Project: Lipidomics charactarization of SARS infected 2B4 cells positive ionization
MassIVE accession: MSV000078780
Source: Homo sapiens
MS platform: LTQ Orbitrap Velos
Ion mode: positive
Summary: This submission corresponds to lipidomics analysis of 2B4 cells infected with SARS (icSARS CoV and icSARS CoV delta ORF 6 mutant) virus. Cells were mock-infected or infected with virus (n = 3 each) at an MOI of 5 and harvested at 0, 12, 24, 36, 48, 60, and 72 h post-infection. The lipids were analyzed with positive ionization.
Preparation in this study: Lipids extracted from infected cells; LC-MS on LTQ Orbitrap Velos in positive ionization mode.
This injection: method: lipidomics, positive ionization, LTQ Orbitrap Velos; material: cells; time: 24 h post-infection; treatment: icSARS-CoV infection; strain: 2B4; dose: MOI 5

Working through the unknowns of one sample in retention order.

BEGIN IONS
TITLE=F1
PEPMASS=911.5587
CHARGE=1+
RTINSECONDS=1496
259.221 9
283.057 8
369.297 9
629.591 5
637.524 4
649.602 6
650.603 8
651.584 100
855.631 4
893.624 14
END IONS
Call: Probably PI 40:6, C49H83O13P, as [M+H]+. This scan alone may not settle the call. (p = 0.71).
Fragment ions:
- 283.057 = C9H16O8P+
- 369.297 = C22H41O4+
- 637.524 = C35H73O9+
- 651.584 = C48H75+

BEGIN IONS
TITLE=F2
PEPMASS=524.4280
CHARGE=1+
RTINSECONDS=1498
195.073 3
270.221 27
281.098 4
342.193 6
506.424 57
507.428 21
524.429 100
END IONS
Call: Tentative composition C31H58NO5+. This scan alone may not settle the call.

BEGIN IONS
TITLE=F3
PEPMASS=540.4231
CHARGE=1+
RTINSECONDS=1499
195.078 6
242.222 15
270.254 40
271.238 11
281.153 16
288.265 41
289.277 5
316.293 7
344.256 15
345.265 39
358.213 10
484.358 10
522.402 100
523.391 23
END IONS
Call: Tentative composition C31H58NO6+. This scan alone may not settle the call.
